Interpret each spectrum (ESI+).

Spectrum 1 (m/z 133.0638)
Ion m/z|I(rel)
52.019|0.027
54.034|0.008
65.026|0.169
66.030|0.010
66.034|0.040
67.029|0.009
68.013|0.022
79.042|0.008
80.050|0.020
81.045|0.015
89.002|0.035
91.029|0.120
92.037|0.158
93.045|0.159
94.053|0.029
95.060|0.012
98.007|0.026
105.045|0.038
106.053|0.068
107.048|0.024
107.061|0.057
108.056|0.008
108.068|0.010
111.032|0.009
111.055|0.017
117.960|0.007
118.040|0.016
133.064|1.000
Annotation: Mass differences fit HCN to 106.053. Small ions: 118.040 C6H4N3+, 105.045 C6H5N2+, 93.045 C5H5N2+, 91.029 C5H3N2+, 67.029 C3H3N2+, 66.034 C4H4N+. No formula scored well. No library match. Eluted at 8.9 min.

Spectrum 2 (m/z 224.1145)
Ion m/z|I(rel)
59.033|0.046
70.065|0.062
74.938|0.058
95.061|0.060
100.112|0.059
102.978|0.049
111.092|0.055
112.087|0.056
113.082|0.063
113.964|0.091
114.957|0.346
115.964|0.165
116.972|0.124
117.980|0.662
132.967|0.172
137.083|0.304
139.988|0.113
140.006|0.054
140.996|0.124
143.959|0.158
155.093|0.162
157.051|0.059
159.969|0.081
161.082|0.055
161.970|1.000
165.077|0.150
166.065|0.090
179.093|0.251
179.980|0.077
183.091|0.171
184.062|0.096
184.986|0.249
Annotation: Ion formula probably C9H14N5O2+. This ion alone may not settle the call. Some main peaks are unassigned, so the spectrum may be mixed. Eluted at 8.9 min.

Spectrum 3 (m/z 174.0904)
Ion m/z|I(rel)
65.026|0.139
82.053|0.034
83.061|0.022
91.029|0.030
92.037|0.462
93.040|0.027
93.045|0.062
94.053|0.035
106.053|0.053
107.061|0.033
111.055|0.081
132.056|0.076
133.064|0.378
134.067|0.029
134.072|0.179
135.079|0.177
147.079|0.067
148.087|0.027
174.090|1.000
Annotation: Mass differences fit HCN to 147.079. Small ions: 134.072 C7H8N3+, 132.056 C7H6N3+, 107.061 C6H7N2+. No formula scored well. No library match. Eluted at 8.8 min.

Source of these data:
Source: Rattus norvegicus
Instrument: Q Exactive
Sex: female
Study: Nicotine Feeding Response Metabolomics
Tags: nicotine, untargetted metabolomics
